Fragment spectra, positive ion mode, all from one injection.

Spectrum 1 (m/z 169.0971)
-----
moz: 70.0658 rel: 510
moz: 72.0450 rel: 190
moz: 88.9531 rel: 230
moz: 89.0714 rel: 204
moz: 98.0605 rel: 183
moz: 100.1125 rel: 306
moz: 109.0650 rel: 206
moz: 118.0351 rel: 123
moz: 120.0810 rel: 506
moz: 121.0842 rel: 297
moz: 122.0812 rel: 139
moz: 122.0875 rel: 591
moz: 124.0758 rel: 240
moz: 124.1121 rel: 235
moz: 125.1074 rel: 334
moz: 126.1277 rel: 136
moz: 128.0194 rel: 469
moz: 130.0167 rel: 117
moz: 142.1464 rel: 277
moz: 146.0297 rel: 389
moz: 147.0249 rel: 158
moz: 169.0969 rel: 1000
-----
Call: The ion is C8H13N2O2+. It comes off at 29 s.

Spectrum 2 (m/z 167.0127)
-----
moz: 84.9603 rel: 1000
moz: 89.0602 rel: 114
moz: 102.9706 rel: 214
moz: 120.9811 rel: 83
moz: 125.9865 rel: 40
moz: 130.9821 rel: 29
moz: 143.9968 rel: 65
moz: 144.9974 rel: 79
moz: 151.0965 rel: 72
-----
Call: Likely inorganic or metal-containing ion. Confidence 0.80. It comes off at 23 s.

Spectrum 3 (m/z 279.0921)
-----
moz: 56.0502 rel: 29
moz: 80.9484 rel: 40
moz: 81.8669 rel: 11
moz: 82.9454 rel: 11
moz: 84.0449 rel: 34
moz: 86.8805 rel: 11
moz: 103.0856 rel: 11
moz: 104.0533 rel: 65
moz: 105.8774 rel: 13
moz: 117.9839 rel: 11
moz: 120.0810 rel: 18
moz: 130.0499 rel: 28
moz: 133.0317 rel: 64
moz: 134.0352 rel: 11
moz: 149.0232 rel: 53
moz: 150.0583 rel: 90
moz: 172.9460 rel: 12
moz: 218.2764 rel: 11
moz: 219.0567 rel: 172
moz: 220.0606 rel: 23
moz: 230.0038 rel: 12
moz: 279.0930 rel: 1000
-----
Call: Small ions: 120.0810 C8H10N+, 84.0449 C4H6NO+. It comes off at 29 s.

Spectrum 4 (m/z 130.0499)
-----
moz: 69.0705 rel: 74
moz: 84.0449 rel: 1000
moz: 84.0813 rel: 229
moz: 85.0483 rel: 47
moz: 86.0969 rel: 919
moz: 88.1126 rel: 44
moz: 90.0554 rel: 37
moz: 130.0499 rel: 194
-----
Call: [M+H]+ of C5H7NO3; best candidate, uncertain: Pyroglutamic acid, O=C1CCC(C(=O)O)N1. It comes off at 20 s.

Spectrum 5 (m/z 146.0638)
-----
moz: 55.0550 rel: 205 id: C4H7+
moz: 61.0114 rel: 114 id: C2H5S+
moz: 82.0657 rel: 194 id: C5H8N+
moz: 84.0449 rel: 1000 id: C4H6NO+
moz: 84.0813 rel: 258 id: C5H10N+
moz: 87.0268 rel: 132 id: C4H7S+
moz: 97.0080 rel: 67
moz: 98.0604 rel: 79 id: C5H8NO+
moz: 100.0761 rel: 90 id: C5H10NO+
moz: 100.1125 rel: 601
moz: 101.0422 rel: 90 id: C5H9S+
moz: 101.0714 rel: 77
moz: 101.1158 rel: 79
moz: 102.0553 rel: 194
moz: 118.9676 rel: 56
moz: 123.9644 rel: 102
moz: 128.0195 rel: 68
moz: 128.0708 rel: 62
moz: 129.0368 rel: 50 id: C6H9OS+
moz: 130.0081 rel: 81
moz: 130.0499 rel: 827
moz: 130.0863 rel: 94
-----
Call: Ion formula probably C6H12NOS+. Confidence 0.70. It comes off at 28 s.
Ranked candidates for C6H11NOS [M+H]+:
5-methylsulfinylpentyl nitrile, C[S+]([O-])CCCCC#N 13%
not listed 87%

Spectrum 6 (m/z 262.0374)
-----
moz: 70.0656 rel: 63 id: C4H8N+
moz: 85.0289 rel: 341 id: C4H5O2+
moz: 86.0969 rel: 605
moz: 90.9483 rel: 52
moz: 112.0759 rel: 143 id: C6H10NO+
moz: 115.0867 rel: 51
moz: 119.0494 rel: 109 id: C8H7O+
moz: 123.0441 rel: 59 id: C7H7O2+
moz: 132.1019 rel: 88
moz: 136.0757 rel: 1000 id: C8H10NO+
moz: 137.0792 rel: 94
moz: 147.0440 rel: 69
moz: 165.0545 rel: 54 id: C9H9O3+
moz: 206.1665 rel: 52
moz: 216.0323 rel: 851 id: C8H10NO4S+
moz: 217.0357 rel: 131
moz: 217.1177 rel: 57
moz: 221.9974 rel: 249
moz: 224.1158 rel: 50
moz: 224.2061 rel: 48
moz: 240.0083 rel: 129
moz: 262.0374 rel: 76 id: precursor
-----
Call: [M+H]+ of C9H11NO6S; best candidate, uncertain: tyrosine O-sulfate, NC(Cc1ccc(OS(=O)(=O)O)cc1)C(=O)O. Class: Carboxylic acids and derivatives. Confidence 0.64. It comes off at 22 s.
Ranked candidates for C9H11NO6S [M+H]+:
tyrosine O-sulfate, NC(Cc1ccc(OS(=O)(=O)O)cc1)C(=O)O 64%
N-sulfotyrosine, O=C(O)C(Cc1ccc(O)cc1)NS(=O)(=O)O 8%
not listed 28%

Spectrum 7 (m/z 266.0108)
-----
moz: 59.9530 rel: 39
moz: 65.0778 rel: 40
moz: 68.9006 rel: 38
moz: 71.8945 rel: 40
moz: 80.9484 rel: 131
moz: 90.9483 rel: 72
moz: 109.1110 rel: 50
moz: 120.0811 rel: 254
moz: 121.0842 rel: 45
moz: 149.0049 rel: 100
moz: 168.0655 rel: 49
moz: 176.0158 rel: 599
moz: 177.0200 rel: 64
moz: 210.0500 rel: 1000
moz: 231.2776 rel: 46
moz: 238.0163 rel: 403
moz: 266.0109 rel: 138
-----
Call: Likely iron adduct ion: FeC10H12NO4+. A better scan would help confirm this. Confidence 0.72. It comes off at 31 s.

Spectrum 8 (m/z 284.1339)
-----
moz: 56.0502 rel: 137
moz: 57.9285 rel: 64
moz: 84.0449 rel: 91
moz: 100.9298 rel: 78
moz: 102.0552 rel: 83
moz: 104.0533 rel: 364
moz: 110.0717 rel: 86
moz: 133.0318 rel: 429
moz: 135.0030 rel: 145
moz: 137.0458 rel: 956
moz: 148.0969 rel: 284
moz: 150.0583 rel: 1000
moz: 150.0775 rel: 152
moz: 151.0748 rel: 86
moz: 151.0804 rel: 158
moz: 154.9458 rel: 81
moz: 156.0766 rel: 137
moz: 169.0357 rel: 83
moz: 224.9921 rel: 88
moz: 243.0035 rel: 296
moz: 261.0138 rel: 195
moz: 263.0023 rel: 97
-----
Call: Small ions: 156.0766 C6H10N3O2+, 150.0775 C6H8N5+, 148.0969 C6H14NO3+, 137.0458 C5H5N4O+, 110.0717 C5H8N3+, 102.0552 C4H8NO2+, 84.0449 C4H6NO+. It comes off at 19 s.

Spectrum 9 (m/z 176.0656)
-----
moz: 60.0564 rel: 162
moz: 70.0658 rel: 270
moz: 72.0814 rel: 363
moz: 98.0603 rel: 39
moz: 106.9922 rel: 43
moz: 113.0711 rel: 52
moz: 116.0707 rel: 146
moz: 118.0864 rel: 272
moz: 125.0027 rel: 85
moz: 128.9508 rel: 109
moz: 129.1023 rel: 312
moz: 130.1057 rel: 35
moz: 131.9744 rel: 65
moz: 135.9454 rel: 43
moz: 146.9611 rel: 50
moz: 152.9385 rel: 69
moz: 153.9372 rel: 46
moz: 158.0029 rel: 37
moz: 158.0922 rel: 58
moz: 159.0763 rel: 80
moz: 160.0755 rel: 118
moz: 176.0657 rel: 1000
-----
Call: Small ions: 113.0711 C5H9N2O+, 98.0603 C5H8NO+. It comes off at 22 s.

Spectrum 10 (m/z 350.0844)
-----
moz: 80.9485 rel: 66
moz: 82.9455 rel: 32
moz: 98.0007 rel: 27
moz: 98.9886 rel: 25
moz: 104.0931 rel: 27
moz: 123.0236 rel: 28
moz: 142.9234 rel: 28
moz: 174.0525 rel: 1000 id: C8H9NNaO2+
moz: 175.0560 rel: 107
moz: 179.8716 rel: 31
moz: 183.0099 rel: 31
moz: 225.0771 rel: 29
moz: 287.3036 rel: 28
moz: 296.7735 rel: 27
moz: 350.0843 rel: 339 id: precursor
-----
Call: Likely Acetaminophen glucuronide, CC(=O)Nc1ccc(OC2OC(C(=O)O)C(O)C(O)C2O)cc1 or a close isomer (C14H17NO8, [M+Na]+). Class: Organooxygen compounds. Confidence 0.73. It comes off at 26 s.
Ranked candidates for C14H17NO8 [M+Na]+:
Acetaminophen glucuronide, CC(=O)Nc1ccc(OC2OC(C(=O)O)C(O)C(O)C2O)cc1 73%
CC(=O)Nc1ccccc1OC1OC(C(=O)O)C(O)C(O)C1O 6%
not listed 21%

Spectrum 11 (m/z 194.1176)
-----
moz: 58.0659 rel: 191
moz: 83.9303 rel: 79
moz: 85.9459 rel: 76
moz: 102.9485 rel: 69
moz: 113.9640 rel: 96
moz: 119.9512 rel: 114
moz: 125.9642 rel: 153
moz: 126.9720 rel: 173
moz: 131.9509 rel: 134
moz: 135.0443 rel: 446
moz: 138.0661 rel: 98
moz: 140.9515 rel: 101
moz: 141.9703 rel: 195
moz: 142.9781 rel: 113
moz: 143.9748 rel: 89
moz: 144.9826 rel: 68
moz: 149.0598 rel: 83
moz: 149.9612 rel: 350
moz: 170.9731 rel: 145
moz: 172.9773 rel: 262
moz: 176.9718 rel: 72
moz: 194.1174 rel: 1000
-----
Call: The ion is C11H16NO2+. A better scan would help confirm this. Much of the strong signal is not assigned to this ion. It comes off at 27 s.

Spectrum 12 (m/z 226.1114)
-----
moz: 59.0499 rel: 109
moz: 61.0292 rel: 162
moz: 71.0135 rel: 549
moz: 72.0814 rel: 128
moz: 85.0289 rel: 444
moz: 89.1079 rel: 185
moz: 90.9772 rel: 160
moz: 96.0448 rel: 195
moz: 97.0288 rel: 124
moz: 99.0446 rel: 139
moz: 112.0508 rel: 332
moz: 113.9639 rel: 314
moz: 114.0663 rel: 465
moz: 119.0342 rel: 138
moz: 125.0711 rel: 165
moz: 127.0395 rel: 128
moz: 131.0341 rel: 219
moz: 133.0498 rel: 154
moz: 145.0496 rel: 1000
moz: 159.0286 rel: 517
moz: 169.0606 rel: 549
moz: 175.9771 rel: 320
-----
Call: Small ions: 72.0814 C4H10N+. It comes off at 19 s.

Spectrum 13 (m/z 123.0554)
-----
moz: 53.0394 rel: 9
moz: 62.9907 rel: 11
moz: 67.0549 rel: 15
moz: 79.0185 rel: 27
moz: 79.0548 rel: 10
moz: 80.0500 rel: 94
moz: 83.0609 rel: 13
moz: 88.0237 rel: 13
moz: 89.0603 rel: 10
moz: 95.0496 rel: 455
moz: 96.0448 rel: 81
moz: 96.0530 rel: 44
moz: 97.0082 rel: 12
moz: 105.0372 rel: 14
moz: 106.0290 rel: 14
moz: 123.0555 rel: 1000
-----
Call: The ion is C6H7N2O+. It comes off at 20 s.

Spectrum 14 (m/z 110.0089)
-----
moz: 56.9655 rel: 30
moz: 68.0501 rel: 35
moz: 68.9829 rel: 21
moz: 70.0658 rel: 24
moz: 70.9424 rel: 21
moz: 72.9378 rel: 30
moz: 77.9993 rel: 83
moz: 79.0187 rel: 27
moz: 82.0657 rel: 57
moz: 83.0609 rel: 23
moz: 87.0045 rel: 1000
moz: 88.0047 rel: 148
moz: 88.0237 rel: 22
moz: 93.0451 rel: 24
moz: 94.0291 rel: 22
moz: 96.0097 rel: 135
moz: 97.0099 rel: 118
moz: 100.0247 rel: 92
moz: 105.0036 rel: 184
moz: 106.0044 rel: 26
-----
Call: Likely magnesium adduct ion: MgC3H4NO2+. Confidence 0.94. It comes off at 27 s.

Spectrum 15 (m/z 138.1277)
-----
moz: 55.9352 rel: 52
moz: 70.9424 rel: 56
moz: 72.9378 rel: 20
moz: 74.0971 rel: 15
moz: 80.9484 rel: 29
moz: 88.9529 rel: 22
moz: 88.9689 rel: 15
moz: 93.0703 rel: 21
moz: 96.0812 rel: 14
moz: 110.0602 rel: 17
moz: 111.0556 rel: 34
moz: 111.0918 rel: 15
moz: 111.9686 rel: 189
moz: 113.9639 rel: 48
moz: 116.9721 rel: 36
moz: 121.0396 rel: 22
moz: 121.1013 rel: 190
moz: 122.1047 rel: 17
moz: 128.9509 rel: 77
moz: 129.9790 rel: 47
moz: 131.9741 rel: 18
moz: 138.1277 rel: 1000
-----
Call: The ion is C9H16N+. It comes off at 30 s.

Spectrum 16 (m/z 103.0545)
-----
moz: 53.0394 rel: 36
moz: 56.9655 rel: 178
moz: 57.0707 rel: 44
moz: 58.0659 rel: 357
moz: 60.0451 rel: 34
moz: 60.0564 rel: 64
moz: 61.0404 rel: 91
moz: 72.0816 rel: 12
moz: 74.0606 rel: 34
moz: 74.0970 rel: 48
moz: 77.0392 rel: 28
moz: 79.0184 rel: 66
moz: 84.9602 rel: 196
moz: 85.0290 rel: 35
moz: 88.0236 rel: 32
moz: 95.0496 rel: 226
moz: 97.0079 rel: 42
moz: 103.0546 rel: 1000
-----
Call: Ion formula probably C8H7+. The call may need more than this one scan. It comes off at 31 s.

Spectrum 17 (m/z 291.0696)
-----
moz: 119.0898 rel: 24
moz: 159.0277 rel: 1000 id: C5H4N4NaO+
moz: 160.0248 rel: 21
moz: 160.0310 rel: 43
moz: 161.0320 rel: 32
moz: 164.9204 rel: 33
moz: 176.0657 rel: 198
moz: 291.0697 rel: 101 id: precursor
-----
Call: [M+Na]+ of C10H12N4O5, probably Inosine, O=c1nc[nH]c2c1ncn2C1OC(CO)C(O)C1O. Class: Purine nucleosides. Confidence 0.82. It comes off at 22 s.
Ranked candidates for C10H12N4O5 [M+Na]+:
Inosine, O=c1nc[nH]c2c1ncn2C1OC(CO)C(O)C1O 82%
Allopurinol riboside, OCC1OC(n2ncc3c(O)ncnc32)C(O)C1O 3%
not listed 15%

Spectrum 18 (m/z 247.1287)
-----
moz: 59.9251 rel: 39
moz: 72.0814 rel: 1000 id: C4H10N+
moz: 73.0848 rel: 73
moz: 80.9485 rel: 146
moz: 84.0449 rel: 492 id: C4H6NO+
moz: 88.9520 rel: 39
moz: 95.9404 rel: 36
moz: 100.9481 rel: 40
moz: 118.0864 rel: 819 id: C5H12NO2+
moz: 124.0869 rel: 357
moz: 130.0500 rel: 158 id: C5H8NO3+
moz: 143.1471 rel: 37
moz: 153.9740 rel: 36
moz: 156.1018 rel: 106 id: C8H14NO2+
moz: 168.0654 rel: 91 id: C8H10NO3+
moz: 184.0968 rel: 296 id: C9H14NO3+
moz: 191.0404 rel: 44
moz: 192.9111 rel: 41
moz: 224.9273 rel: 73
moz: 230.1018 rel: 147 id: C10H16NO5+
moz: 247.1286 rel: 209 id: precursor
-----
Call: [M+H]+ of C10H18N2O5; best candidate, uncertain: gamma-glutamylvaline, CC(C)C(NC(=O)CCC(N)C(=O)O)C(=O)O. Class: Carboxylic acids and derivatives. Confidence 0.69. It comes off at 28 s.
Ranked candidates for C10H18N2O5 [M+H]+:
gamma-glutamylvaline, CC(C)C(NC(=O)CCC(N)C(=O)O)C(=O)O 69%
2-amino-5-[[(1S)-1-carboxybutyl]amino]-5-oxopentanoic acid, CCCC(NC(=O)CCC(N)C(=O)O)C(=O)O 4%
not listed 27%

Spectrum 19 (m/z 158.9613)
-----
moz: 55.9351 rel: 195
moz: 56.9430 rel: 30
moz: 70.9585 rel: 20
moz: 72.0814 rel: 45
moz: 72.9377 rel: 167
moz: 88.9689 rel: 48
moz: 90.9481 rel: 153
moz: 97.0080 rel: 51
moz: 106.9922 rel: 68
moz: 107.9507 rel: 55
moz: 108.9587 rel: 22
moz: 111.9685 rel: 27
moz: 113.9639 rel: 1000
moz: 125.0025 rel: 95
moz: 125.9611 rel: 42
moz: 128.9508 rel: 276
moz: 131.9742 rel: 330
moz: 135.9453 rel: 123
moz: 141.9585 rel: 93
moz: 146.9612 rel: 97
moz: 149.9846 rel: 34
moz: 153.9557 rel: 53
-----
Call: Likely inorganic or metal-containing ion. Confidence 0.80. It comes off at 30 s.

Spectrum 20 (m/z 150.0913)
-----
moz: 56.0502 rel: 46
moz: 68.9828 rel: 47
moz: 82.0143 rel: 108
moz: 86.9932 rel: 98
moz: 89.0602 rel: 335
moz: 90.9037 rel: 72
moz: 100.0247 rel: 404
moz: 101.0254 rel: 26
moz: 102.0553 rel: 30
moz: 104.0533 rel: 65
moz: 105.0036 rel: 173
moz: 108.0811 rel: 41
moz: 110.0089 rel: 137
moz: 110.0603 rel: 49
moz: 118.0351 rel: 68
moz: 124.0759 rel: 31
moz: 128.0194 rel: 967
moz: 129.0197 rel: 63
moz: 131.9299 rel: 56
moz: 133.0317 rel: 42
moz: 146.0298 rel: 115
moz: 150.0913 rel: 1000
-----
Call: The ion is C9H12NO+. Another ion of the same compound would help confirm this. Much of the strong signal is not assigned to this ion. It comes off at 23 s.

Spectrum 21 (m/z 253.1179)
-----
moz: 80.9484 rel: 353
moz: 82.9455 rel: 42
moz: 89.0331 rel: 31
moz: 113.9638 rel: 98
moz: 120.0809 rel: 1000 id: C8H10N+
moz: 121.0843 rel: 111
moz: 159.0801 rel: 30
moz: 168.0181 rel: 34
moz: 248.0694 rel: 36
-----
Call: Likely H-Phe-Ser-OH, NC(Cc1ccccc1)C(=O)NC(CO)C(=O)O or a close isomer (C12H16N2O4, [M+H]+). Class: Carboxylic acids and derivatives. Confidence 0.72. It comes off at 28 s.
Ranked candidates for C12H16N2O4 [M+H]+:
H-Phe-Ser-OH, NC(Cc1ccccc1)C(=O)NC(CO)C(=O)O 72%
not listed 28%

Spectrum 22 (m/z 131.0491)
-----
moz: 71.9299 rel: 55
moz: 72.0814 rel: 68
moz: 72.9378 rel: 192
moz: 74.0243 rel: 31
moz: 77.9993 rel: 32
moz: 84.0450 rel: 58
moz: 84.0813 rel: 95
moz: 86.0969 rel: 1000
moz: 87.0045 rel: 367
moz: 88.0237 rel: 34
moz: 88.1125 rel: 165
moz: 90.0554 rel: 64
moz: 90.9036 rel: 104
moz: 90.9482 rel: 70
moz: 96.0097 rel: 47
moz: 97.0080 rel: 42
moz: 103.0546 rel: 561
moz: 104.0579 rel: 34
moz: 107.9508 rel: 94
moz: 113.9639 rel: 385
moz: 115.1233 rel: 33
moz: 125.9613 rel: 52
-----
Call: Neutral losses: CO to 103.0546. Small ions: 103.0546 C8H7+, 84.0813 C5H10N+. It comes off at 31 s.

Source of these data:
Source: Homo sapiens
MS platform: Q Exactive
This injection: material: blood plasma
Project: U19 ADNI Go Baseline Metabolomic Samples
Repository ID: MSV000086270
